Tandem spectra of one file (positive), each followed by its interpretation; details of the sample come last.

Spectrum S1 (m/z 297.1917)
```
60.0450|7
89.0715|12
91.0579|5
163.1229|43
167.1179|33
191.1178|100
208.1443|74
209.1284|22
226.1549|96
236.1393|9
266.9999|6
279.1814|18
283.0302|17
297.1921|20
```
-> Best ion formula, uncertain: C14H25N4O3+. Confidence 0.80. Observed at 0.4 min.
Peaks:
  60.0450: C2H6NO+
  89.0715: C3H9N2O+
  163.1229: C10H15N2+
  167.1179: C9H15N2O+
  191.1178: C11H15N2O+
  208.1443: C11H18N3O+ loss of C3H7NO2
  209.1284: C11H17N2O2+ loss of C3H8N2O
  226.1549: C11H20N3O2+ loss of C3H5NO
  236.1393: C12H18N3O2+ loss of C2H7NO
  279.1814: C14H23N4O2+ loss of H2O
  297.1921: C14H25N4O3+ (precursor)

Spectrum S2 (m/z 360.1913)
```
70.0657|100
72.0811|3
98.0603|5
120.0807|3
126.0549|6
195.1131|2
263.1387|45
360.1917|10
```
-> Tentatively Pro-Pro-Phe, O=C(O)C(Cc1ccccc1)NC(=O)C1CCCN1C(=O)C1CCCN1 or a related isomer (C19H25N3O4, [M+H]+). Likely class: Polypeptides. Confidence 0.52. Observed at 2.9 min.
Ranked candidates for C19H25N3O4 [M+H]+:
  Pro-Pro-Phe, O=C(O)C(Cc1ccccc1)NC(=O)C1CCCN1C(=O)C1CCCN1, p=0.42
  something else, p=0.58
Peaks:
  70.0657: C4H8N+
  98.0603: C5H8NO+
  126.0549: C6H8NO2+
  263.1387: C14H19N2O3+ loss of C5H7NO
  360.1917: C19H26N3O4+ (precursor)

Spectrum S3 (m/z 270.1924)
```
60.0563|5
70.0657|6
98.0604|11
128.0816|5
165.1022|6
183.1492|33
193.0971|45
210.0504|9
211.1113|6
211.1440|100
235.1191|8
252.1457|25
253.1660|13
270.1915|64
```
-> Best ion formula, uncertain: C12H24N5O2+. Confidence 0.61. Observed at 0.3 min.
Ranked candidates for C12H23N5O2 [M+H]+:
  cyclo(L-Leu-Arg), CC(C)CC1NC(=O)C(CCCNC(=N)N)NC1=O, p=0.27
  CCC(C)C1NC(=O)C(CCCNC(=N)N)NC1=O (in silico), p=0.03
  something else, p=0.70
Peaks:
  70.0657: C4H8N+
  98.0604: C5H8NO+
  128.0816: C5H10N3O+
  165.1022: C9H13N2O+
  183.1492: C10H19N2O+ loss of C2H5N3O
  211.1440: C11H19N2O2+ loss of CH5N3
  253.1660: C12H21N4O2+ loss of NH3
  270.1915: C12H24N5O2+ (precursor)

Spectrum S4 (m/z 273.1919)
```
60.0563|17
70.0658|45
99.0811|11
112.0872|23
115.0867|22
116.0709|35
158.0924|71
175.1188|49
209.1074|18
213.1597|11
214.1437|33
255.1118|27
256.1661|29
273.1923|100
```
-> Tentatively Arg-C6:0, CCCCCC(=O)NC(CCCNC(=N)N)C(=O)O or a related isomer (C12H24N4O3, [M+H]+). The candidate was generated in silico. Likely class: Carboxylic acids and derivatives. Confidence 0.65. Observed at 0.8 min.
Ranked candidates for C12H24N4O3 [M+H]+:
  Arg-C6:0, CCCCCC(=O)NC(CCCNC(=N)N)C(=O)O (in silico), p=0.65
  something else, p=0.35
Peaks:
  70.0658: C4H8N+
  99.0811: C6H11O+
  112.0872: C5H10N3+
  115.0867: C5H11N2O+
  116.0709: C5H10NO2+
  158.0924: C6H12N3O2+
  175.1188: C6H15N4O2+ loss of C6H10O
  213.1597: C11H21N2O2+ loss of CH4N2O
  214.1437: C11H20NO3+ loss of CH5N3
  256.1661: C12H22N3O3+ loss of NH3
  273.1923: C12H25N4O3+ (precursor)

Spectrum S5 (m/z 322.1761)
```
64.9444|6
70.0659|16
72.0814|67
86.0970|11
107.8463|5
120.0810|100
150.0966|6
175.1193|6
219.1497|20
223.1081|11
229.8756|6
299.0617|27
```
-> Likely Val-Phe-Gly, CC(C)C(N)C(=O)NC(Cc1ccccc1)C(=O)NCC(=O)O or a close isomer (C16H23N3O4, [M+H]+). Likely class: Polypeptides. Confidence 0.71. Observed at 1.8 min.
Ranked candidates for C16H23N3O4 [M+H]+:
  Val-Phe-Gly, CC(C)C(N)C(=O)NC(Cc1ccccc1)C(=O)NCC(=O)O, p=0.71
  something else, p=0.29
Peaks:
  70.0659: C4H8N+
  72.0814: C4H10N+
  86.0970: C5H12N+
  120.0810: C8H10N+
  219.1497: C13H19N2O+
  223.1081: C11H15N2O3+ loss of C5H9NO

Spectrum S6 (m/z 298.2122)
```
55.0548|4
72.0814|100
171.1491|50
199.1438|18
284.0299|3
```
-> Candidate ion formulas, none certain: C15H28N3O3+ (score 0.83, explains 86%). The first would be C15H27N3O3 as [M+H]+. Under C15H28N3O3+: peaks explained: 199.1438 C10H19N2O2+, 171.1491 C9H19N2O+, 72.0814 C4H10N+, 55.0548 C4H7+. Observed at 2.7 min.

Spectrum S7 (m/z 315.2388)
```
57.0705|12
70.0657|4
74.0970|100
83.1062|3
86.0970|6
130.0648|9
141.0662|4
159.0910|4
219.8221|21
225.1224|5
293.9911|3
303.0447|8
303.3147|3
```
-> By mass alone: 86.0970 C5H12N+, 74.0970 C4H12N+. Candidate ion formulas, none certain: C15H31N4O3+ (score 0.18, explains 41%). Observed at 0.8 min.

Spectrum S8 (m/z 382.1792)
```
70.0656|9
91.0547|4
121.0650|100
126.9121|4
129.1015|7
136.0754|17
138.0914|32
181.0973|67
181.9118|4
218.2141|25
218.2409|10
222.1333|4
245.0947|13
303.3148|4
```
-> Best ion formula, uncertain: C18H28N3O4S+. Confidence 0.72. Observed at 0.4 min.
Peaks:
  70.0656: C4H8N+
  121.0650: C8H9O+
  129.1015: C6H13N2O+
  136.0754: C8H10NO+
  138.0914: C8H12NO+
  181.0973: C9H13N2O2+

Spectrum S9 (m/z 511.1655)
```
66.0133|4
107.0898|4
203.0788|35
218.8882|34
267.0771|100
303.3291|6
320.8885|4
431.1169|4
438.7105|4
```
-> C20H32N4NaO6S2+; most likely C10H16N2O3S as [2M+Na]+. No structure assigned. Another ion of the same compound would help confirm this. Confidence 0.89. Observed at 0.5 min.
Peaks:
  203.0788: C9H12N2NaO2+

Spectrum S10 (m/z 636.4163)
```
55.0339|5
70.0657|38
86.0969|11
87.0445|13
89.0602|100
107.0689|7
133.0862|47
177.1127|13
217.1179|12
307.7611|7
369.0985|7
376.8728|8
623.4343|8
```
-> Best ion formula, uncertain: C28H62NO14+. Confidence 0.60. Observed at 2.5 min.
Peaks:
  87.0445: C4H7O2+
  89.0602: C4H9O2+
  133.0862: C6H13O3+
  177.1127: C8H17O4+

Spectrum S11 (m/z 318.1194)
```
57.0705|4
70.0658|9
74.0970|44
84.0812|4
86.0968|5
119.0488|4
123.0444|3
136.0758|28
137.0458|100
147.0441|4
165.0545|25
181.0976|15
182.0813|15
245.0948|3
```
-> By mass alone: 137.0458 C5H5N4O+, 136.0758 C8H10NO+, 74.0970 C4H12N+. Commonly read as 136.0758 (tyrosine immonium), though other structures fit. Candidate ion formulas, none certain: C14H16N5O4+ (score 0.45, explains 81%); C14H24NO3S2+ (score 0.34, explains 72%). Observed at 0.4 min.

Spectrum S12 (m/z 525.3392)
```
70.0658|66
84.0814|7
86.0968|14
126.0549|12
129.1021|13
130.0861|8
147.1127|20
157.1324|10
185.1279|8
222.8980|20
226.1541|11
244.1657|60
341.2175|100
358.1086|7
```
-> C25H45N6O6+; most likely C25H44N6O6 as [M+H]+. No structure assigned. Likely class: Polypeptides. Confidence 0.98. Observed at 0.4 min.
Ranked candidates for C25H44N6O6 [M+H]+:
  CCC(C)C(NC(=O)C(C)N)C(=O)N1CCCC1C(=O)N1CCCC1C(=O)NC(CCCCN)C(=O)O (in silico), p=0.15
  CC(C)CC(NC(=O)C(C)N)C(=O)N1CCCC1C(=O)N1CCCC1C(=O)NC(CCCCN)C(=O)O (in silico), p=0.09
  something else, p=0.76
Peaks:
  70.0658: C4H8N+
  84.0814: C5H10N+
  86.0968: C5H12N+
  126.0549: C6H8NO2+
  129.1021: C6H13N2O+
  130.0861: C6H12NO2+
  147.1127: C6H15N2O2+
  185.1279: C9H17N2O2+
  226.1541: C9H18N6O+•
  244.1657: C11H22N3O3+

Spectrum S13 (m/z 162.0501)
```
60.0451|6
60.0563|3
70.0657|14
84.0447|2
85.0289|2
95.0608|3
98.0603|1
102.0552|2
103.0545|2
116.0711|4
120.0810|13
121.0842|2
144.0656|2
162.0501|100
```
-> By mass alone: 103.0545 C8H7+, 95.0608 C5H7N2+, 84.0447 C4H6NO+. Observed at 0.3 min.

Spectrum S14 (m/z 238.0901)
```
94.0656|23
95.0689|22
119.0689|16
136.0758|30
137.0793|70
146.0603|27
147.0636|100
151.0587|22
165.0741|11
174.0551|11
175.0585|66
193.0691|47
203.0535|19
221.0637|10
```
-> Ion formula C11H13N2O4+; adduct and structure open. What was isolated is the M+1 isotope of that ion. Observed at 0.4 min.

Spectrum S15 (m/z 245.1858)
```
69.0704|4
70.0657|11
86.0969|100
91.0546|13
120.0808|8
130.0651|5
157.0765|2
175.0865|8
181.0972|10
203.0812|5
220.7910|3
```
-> Tentatively H-Leu-Ile-OH, CCC(C)C(NC(=O)C(N)CC(C)C)C(=O)O or a related isomer (C12H24N2O3, [M+H]+). Confidence 0.55. Observed at 0.8 min.
Peaks:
  70.0657: C4H8N+
  86.0969: C5H12N+
  91.0546: C7H7+
  120.0808: C8H10N+
  130.0651: C9H8N+

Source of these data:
Listed for the study as a whole: Botrytis cinerea, Bacillus subtilis
Mass spectrometer: Q Exactive HF
Method: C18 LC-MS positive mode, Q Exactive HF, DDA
Title: Botrytis-Bacillus - Interaction
Repository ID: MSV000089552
